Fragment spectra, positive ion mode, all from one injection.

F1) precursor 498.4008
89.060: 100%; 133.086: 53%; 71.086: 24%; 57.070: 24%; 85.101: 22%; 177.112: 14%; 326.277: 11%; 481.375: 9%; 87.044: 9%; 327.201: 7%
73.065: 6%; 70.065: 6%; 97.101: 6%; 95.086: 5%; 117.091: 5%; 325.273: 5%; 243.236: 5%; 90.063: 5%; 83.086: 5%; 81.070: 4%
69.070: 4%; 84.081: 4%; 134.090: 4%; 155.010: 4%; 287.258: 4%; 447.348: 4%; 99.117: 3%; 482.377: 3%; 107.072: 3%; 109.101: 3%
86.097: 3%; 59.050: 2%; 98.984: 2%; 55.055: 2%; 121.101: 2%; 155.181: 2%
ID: Tentatively CCCCCCCCCCCOCCOCCOCCOCCOCCOCCOCCO or a related isomer (C25H52O8, [M+NH4]+). Class: Organooxygen compounds. Confidence 0.52. It comes off at 325 s.
Annotated peaks: 57.070 C4H9+; 71.086 C5H11+; 73.065 C4H9O+; 81.070 C6H9+; 83.086 C6H11+; 85.101 C6H13+; 87.044 C4H7O2+; 89.060 C4H9O2+; 95.086 C7H11+; 97.101 C7H13+; 117.091 C6H13O2+; 133.086 C6H13O3+; 177.112 C8H17O4+; 327.201 C14H31O8+ (loss of C11H25N); 481.375 C25H53O8+ (loss of NH3)
Chance of each structure for C25H52O8 [M+NH4]+: CCCCCCCCCCOCC(C)OCCOCCOCCOCCOCCOCCO: 30%; CCCCCCCCCCCOCCOCCOCCOCCOCCOCCOCCO: 12%; other: 58%

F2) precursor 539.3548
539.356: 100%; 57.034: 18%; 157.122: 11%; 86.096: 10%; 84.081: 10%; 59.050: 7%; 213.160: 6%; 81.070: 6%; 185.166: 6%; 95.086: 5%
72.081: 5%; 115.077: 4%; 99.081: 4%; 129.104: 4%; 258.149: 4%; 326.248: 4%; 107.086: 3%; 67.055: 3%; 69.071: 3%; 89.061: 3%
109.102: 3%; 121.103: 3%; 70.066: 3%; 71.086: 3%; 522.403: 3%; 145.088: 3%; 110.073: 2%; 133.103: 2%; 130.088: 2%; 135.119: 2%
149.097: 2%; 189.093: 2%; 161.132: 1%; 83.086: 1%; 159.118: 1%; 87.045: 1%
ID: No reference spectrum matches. Formula: undetermined. Fragments with one fitting formula: 159.118 C12H15+, 149.097 C10H13O+, 133.103 C10H13+, 115.077 C6H11O2+, 109.102 C8H13+, 107.086 C8H11+, 99.081 C6H11O+, 95.086 C7H11+, 89.061 C4H9O2+, 87.045 C4H7O2+, 86.096 C5H12N+, 84.081 C5H10N+, 83.086 C6H11+, 81.070 C6H9+, 72.081 C4H10N+, 71.086 C5H11+, 70.066 C4H8N+, 69.071 C5H9+, 67.055 C5H7+, 59.050 C3H7O+, 57.034 C3H5O+. Often a marker: 89.061 (polyethylene glycol unit), 86.096 (leucine or isoleucine immonium), 84.081 (lysine or pipecolate immonium); isomers are possible. It comes off at 305 s.

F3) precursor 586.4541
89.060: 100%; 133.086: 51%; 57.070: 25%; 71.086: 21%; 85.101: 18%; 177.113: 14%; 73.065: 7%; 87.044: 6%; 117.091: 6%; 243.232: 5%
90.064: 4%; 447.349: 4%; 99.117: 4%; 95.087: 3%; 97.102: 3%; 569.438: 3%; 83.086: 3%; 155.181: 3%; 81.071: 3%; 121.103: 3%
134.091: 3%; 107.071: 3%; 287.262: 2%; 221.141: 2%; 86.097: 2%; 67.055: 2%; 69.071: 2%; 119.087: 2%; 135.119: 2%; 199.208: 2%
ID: Tentatively CCCCCCCCCCCOCCOCCOCCOCCOCCOCCOCCOCCOCCO or a related isomer (C29H60O10, [M+NH4]+). Confidence 0.61. It comes off at 324 s.
Annotated peaks: 57.070 C4H9+; 71.086 C5H11+; 73.065 C4H9O+; 85.101 C6H13+; 87.044 C4H7O2+; 89.060 C4H9O2+; 117.091 C6H13O2+; 133.086 C6H13O3+; 177.113 C8H17O4+; 243.232 C15H31O2+
Chance of each structure for C29H60O10 [M+NH4]+: CCCCCCCCCCCOCCOCCOCCOCCOCCOCCOCCOCCOCCO: 61%; other: 39%

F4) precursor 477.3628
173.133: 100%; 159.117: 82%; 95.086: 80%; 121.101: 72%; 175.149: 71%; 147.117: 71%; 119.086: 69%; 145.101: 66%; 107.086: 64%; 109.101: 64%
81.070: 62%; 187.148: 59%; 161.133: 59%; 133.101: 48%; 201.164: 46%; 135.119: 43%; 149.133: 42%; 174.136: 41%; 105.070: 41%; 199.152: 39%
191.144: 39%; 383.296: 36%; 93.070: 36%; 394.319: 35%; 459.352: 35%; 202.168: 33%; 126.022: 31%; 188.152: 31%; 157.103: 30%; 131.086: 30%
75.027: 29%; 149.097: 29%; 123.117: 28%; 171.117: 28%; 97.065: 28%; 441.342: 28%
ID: Ion formula probably C26H50N2NaO4+. This ion alone may not settle the call. Confidence 0.59. It comes off at 258 s.
Annotated peaks: 81.070 C6H9+; 93.070 C7H9+; 95.086 C7H11+; 97.065 C6H9O+; 105.070 C8H9+; 107.086 C8H11+; 109.101 C8H13+; 119.086 C9H11+; 123.117 C9H15+; 131.086 C10H11+; 133.101 C10H13+; 145.101 C11H13+; 147.117 C11H15+; 149.097 C10H13O+; 149.133 C11H17+; 159.117 C12H15+; 161.133 C12H17+; 171.117 C13H15+; 173.133 C13H17+; 175.149 C13H19+; 187.148 C14H19+; 191.144 C13H19O+; 201.164 C15H21+

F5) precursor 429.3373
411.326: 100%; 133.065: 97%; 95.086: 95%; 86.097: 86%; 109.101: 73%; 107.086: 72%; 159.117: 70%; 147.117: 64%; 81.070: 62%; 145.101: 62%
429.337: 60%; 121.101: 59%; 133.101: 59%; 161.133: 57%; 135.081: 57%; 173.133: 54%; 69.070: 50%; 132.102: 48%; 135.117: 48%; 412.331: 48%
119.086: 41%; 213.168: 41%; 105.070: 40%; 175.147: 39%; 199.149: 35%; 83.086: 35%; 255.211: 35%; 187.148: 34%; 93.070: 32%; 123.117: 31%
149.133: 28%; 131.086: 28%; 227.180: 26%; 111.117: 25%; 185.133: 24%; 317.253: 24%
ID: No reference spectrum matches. Formula: undetermined. Mass differences fit H2O to 411.326. Fragments with one fitting formula: 173.133 C13H17+, 161.133 C12H17+, 159.117 C12H15+, 149.133 C11H17+, 147.117 C11H15+, 145.101 C11H13+, 135.117 C10H15+, 133.101 C10H13+, 131.086 C10H11+, 123.117 C9H15+, 119.086 C9H11+, 111.117 C8H15+, 109.101 C8H13+, 107.086 C8H11+, 105.070 C8H9+, 95.086 C7H11+, 93.070 C7H9+, 86.097 C5H12N+, 83.086 C6H11+, 81.070 C6H9+, 69.070 C5H9+. Often a marker: 86.097 (leucine or isoleucine immonium); isomers are possible. It comes off at 288 s.

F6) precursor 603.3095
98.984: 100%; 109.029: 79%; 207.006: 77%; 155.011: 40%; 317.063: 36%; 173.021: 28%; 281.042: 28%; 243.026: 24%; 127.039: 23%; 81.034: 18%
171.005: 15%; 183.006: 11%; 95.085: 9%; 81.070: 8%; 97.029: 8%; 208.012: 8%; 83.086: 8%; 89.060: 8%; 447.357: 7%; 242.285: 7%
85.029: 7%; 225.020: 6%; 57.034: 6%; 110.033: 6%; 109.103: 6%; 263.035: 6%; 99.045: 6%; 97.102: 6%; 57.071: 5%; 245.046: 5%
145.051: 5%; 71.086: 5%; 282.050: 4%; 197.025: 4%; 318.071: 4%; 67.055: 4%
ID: Ion formula probably C26H52O13P+. Confidence 0.54. It comes off at 309 s.
Annotated peaks: 57.034 C3H5O+; 57.071 C4H9+; 67.055 C5H7+; 71.086 C5H11+; 81.034 C5H5O+; 81.070 C6H9+; 83.086 C6H11+; 85.029 C4H5O2+; 89.060 C4H9O2+; 95.085 C7H11+; 97.029 C5H5O2+; 97.102 C7H13+; 98.984 H4O4P+; 99.045 C5H7O2+; 109.029 C6H5O2+; 109.103 C8H13+; 127.039 C6H7O3+; 155.011 C3H8O5P+; 171.005 C3H8O6P+; 173.021 C3H10O6P+; 183.006 C4H8O6P+; 207.006 C6H8O6P+; 243.026 C6H12O8P+; 245.046 C13H9O5+; 281.042 C9H14O8P+; 317.063 C9H18O10P+

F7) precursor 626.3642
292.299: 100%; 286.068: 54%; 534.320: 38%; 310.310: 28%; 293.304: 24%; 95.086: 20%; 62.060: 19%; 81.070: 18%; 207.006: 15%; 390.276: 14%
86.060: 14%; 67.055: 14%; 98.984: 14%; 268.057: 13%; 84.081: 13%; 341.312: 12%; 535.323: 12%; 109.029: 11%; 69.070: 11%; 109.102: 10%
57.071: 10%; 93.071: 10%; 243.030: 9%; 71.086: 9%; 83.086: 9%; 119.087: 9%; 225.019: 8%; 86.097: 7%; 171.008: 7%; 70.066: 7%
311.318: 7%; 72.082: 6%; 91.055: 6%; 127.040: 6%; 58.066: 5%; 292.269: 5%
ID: Ion formula probably C29H57NO11P+. Confidence 0.57. It comes off at 316 s.
Annotated peaks: 57.071 C4H9+; 58.066 C3H8N+; 62.060 C2H8NO+; 67.055 C5H7+; 69.070 C5H9+; 70.066 C4H8N+; 71.086 C5H11+; 72.082 C4H10N+; 81.070 C6H9+; 83.086 C6H11+; 84.081 C5H10N+; 86.060 C4H8NO+; 86.097 C5H12N+; 91.055 C7H7+; 93.071 C7H9+; 95.086 C7H11+; 98.984 H4O4P+; 109.029 C6H5O2+; 109.102 C8H13+; 127.040 C6H7O3+; 243.030 C13H7O5+; 268.057 C8H15NO7P+; 286.068 C8H17NO8P+; 292.299 C20H38N+; 310.310 C20H40NO+; 390.276 C20H41NO4P+; 534.320 C26H49NO8P+ (loss of C3H8O3)

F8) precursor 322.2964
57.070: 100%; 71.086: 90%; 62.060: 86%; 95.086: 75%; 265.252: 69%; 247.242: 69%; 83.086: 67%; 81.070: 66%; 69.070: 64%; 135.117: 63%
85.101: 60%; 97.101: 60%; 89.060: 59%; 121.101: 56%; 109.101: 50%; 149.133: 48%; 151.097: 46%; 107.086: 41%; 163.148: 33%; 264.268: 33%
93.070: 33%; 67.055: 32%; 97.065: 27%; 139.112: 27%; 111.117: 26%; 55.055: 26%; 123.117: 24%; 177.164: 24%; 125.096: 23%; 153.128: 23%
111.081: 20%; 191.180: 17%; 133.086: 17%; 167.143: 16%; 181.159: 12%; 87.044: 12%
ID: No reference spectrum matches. Formula: undetermined. Fragments with one fitting formula: 111.117 C8H15+, 109.101 C8H13+, 107.086 C8H11+, 97.101 C7H13+, 95.086 C7H11+, 93.070 C7H9+, 89.060 C4H9O2+, 87.044 C4H7O2+, 85.101 C6H13+, 83.086 C6H11+, 81.070 C6H9+, 71.086 C5H11+, 69.070 C5H9+, 67.055 C5H7+, 62.060 C2H8NO+, 57.070 C4H9+, 55.055 C4H7+. Often a marker: 89.060 (polyethylene glycol unit); isomers are possible. It comes off at 327 s.

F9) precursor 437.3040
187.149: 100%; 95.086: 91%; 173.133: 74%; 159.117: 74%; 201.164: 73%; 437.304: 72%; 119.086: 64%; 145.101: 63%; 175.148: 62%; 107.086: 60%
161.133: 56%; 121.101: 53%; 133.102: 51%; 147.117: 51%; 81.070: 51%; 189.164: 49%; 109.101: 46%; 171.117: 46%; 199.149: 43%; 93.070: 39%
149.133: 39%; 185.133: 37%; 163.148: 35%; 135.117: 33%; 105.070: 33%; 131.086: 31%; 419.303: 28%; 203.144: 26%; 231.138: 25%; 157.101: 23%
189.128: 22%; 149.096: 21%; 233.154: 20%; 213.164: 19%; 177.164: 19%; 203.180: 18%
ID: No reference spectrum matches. Formula: undetermined. Fragments with one fitting formula: 173.133 C13H17+, 171.117 C13H15+, 163.148 C12H19+, 161.133 C12H17+, 159.117 C12H15+, 157.101 C12H13+, 149.133 C11H17+, 147.117 C11H15+, 145.101 C11H13+, 135.117 C10H15+, 133.102 C10H13+, 131.086 C10H11+, 119.086 C9H11+, 109.101 C8H13+, 107.086 C8H11+, 105.070 C8H9+, 95.086 C7H11+, 93.070 C7H9+, 81.070 C6H9+. It comes off at 287 s.

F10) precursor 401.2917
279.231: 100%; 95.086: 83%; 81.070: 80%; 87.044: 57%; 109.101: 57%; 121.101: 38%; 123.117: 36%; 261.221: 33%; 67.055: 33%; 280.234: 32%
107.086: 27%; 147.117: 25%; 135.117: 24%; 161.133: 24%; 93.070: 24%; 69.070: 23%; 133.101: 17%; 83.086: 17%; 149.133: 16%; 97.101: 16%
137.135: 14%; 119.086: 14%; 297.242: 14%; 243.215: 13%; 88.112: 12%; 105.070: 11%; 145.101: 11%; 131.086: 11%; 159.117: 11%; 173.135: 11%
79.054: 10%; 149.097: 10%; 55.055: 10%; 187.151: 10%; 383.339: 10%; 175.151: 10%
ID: Ion formula probably C22H41O6+. Confidence 0.69. It comes off at 300 s.
Annotated peaks: 55.055 C4H7+; 67.055 C5H7+; 69.070 C5H9+; 79.054 C6H7+; 81.070 C6H9+; 83.086 C6H11+; 87.044 C4H7O2+; 93.070 C7H9+; 95.086 C7H11+; 97.101 C7H13+; 105.070 C8H9+; 107.086 C8H11+; 109.101 C8H13+; 119.086 C9H11+; 123.117 C9H15+; 131.086 C10H11+; 133.101 C10H13+; 135.117 C10H15+; 145.101 C11H13+; 147.117 C11H15+; 149.097 C10H13O+; 149.133 C11H17+; 159.117 C12H15+; 161.133 C12H17+; 279.231 C18H31O2+ (loss of C4H10O4); 297.242 C18H33O3+ (loss of C4H8O3)

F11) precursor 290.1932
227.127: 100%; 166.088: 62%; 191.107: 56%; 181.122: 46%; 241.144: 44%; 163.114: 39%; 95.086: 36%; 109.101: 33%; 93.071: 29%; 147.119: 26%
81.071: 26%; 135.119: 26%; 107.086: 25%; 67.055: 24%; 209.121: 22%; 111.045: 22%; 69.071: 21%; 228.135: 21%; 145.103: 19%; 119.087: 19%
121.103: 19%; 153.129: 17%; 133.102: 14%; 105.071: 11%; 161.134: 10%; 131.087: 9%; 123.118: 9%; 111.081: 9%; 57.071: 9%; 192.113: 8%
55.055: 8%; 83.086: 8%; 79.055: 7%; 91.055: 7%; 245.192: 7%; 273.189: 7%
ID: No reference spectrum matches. Formula: undetermined. Fragments with one fitting formula: 161.134 C12H17+, 133.102 C10H13+, 131.087 C10H11+, 123.118 C9H15+, 109.101 C8H13+, 107.086 C8H11+, 105.071 C8H9+, 95.086 C7H11+, 93.071 C7H9+, 91.055 C7H7+, 83.086 C6H11+, 81.071 C6H9+, 79.055 C6H7+, 69.071 C5H9+, 67.055 C5H7+, 57.071 C4H9+, 55.055 C4H7+. It comes off at 277 s.

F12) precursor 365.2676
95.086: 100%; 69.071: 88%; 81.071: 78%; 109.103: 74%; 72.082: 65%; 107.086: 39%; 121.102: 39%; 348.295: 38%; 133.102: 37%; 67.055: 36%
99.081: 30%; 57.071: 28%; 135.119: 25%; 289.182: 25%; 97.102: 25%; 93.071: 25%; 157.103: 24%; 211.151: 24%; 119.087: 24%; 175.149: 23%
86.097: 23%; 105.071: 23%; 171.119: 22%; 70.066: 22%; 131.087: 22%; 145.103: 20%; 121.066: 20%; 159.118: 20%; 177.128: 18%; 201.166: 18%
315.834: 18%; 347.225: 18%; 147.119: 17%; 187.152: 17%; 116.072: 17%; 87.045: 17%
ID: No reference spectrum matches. Formula: undetermined. Fragments with one fitting formula: 159.118 C12H15+, 157.103 C12H13+, 145.103 C11H13+, 133.102 C10H13+, 121.066 C8H9O+, 119.087 C9H11+, 116.072 C5H10NO2+, 109.103 C8H13+, 107.086 C8H11+, 105.071 C8H9+, 99.081 C6H11O+, 97.102 C7H13+, 95.086 C7H11+, 93.071 C7H9+, 87.045 C4H7O2+, 86.097 C5H12N+, 81.071 C6H9+, 72.082 C4H10N+, 70.066 C4H8N+, 69.071 C5H9+, 67.055 C5H7+, 57.071 C4H9+. Often a marker: 86.097 (leucine or isoleucine immonium), 70.066 (proline immonium); isomers are possible. It comes off at 284 s.

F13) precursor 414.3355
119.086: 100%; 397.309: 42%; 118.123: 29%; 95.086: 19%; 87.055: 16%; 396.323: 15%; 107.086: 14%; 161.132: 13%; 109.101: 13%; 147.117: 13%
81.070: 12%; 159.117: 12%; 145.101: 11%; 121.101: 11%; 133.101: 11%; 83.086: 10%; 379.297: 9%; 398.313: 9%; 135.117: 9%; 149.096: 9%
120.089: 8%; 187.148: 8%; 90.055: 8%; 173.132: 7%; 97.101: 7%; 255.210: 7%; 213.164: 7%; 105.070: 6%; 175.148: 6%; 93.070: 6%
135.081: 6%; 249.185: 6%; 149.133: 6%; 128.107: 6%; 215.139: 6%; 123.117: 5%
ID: Ion C27H44NO2+, likely [M+H]+ of C27H43NO2; structure open. Confidence 0.76. It comes off at 305 s.
Annotated peaks: 81.070 C6H9+; 83.086 C6H11+; 90.055 C3H8NO2+; 93.070 C7H9+; 95.086 C7H11+; 97.101 C7H13+; 105.070 C8H9+; 107.086 C8H11+; 109.101 C8H13+; 118.123 C6H16NO+; 119.086 C9H11+; 123.117 C9H15+; 128.107 C7H14NO+; 133.101 C10H13+; 135.081 C9H11O+; 135.117 C10H15+; 145.101 C11H13+; 147.117 C11H15+; 149.096 C10H13O+; 149.133 C11H17+; 159.117 C12H15+; 161.132 C12H17+; 173.132 C13H17+; 175.148 C13H19+; 187.148 C14H19+; 213.164 C16H21+; 249.185 C16H25O2+ (loss of C11H19N); 255.210 C19H27+ (loss of C8H17NO2); 397.309 C27H41O2+ (loss of NH3)

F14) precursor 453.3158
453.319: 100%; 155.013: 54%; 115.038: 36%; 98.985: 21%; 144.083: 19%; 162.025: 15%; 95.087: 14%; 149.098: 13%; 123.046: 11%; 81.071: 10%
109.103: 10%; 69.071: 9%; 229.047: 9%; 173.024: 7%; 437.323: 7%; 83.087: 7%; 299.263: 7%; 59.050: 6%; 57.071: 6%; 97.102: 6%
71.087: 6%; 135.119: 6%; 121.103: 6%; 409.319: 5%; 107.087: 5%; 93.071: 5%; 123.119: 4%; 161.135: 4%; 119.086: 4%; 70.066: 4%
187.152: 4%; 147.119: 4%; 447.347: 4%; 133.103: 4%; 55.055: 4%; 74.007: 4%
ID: Ion formula probably C24H46NaO6+. This scan alone may not settle the call. It comes off at 321 s.

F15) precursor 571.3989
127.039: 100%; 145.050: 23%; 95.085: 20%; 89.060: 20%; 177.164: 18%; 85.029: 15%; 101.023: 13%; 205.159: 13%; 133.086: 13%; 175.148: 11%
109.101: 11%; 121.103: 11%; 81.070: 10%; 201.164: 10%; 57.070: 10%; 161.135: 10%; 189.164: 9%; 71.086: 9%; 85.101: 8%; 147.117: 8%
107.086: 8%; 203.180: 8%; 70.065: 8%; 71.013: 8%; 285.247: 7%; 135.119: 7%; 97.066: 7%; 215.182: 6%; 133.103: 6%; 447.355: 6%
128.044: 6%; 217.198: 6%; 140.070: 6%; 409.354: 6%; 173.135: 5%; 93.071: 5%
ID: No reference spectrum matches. Formula: undetermined. Fragments with one fitting formula: 147.117 C11H15+, 109.101 C8H13+, 107.086 C8H11+, 101.023 C4H5O3+, 97.066 C6H9O+, 95.085 C7H11+, 93.071 C7H9+, 89.060 C4H9O2+, 85.101 C6H13+, 85.029 C4H5O2+, 81.070 C6H9+, 71.086 C5H11+, 71.013 C3H3O2+, 70.065 C4H8N+, 57.070 C4H9+. Often a marker: 89.060 (polyethylene glycol unit); isomers are possible. It comes off at 332 s.

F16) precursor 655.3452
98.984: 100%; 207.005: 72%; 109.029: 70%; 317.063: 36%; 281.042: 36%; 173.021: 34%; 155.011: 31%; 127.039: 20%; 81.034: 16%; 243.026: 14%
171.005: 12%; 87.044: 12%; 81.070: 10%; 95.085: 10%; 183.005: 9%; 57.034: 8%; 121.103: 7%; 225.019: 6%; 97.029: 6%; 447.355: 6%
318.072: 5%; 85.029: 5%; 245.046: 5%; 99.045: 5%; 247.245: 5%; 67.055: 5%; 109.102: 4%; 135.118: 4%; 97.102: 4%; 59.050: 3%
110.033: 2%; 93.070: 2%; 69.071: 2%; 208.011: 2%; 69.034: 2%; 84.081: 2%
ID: A weak lead: PI 21:1, C30H55O13P, [M+H]+. Confidence 0.56. It comes off at 324 s.
Annotated peaks: 57.034 C3H5O+; 67.055 C5H7+; 81.034 C5H5O+; 81.070 C6H9+; 85.029 C4H5O2+; 87.044 C4H7O2+; 95.085 C7H11+; 97.029 C5H5O2+; 98.984 H4O4P+; 99.045 C5H7O2+; 109.029 C6H5O2+; 109.102 C8H13+; 127.039 C6H7O3+; 135.118 C10H15+; 155.011 C3H8O5P+; 171.005 C3H8O6P+; 173.021 C3H10O6P+; 183.005 C4H8O6P+; 207.005 C6H8O6P+; 243.026 C6H12O8P+; 245.046 C13H9O5+; 281.042 C9H14O8P+

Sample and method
Organism or sample type: Mus musculus
Acquired on: Q-Exactive
Preparation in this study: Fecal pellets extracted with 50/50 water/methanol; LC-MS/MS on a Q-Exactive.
Genotype: LDLR knockout
Time: collection 1
Treatment: intermittent hypoxia (IHH)
Setting: In chamber
Dose: 8 weeks
Medium: high-fat diet
Material: feces
Extract: 50/50 water/methanol
Cage: 2
Latitude and longitude as deposited: 32.84 N, 117.26 W
Data set: Mouse Fecal Metabolites
Keywords: Mouse, Fecal, Feces
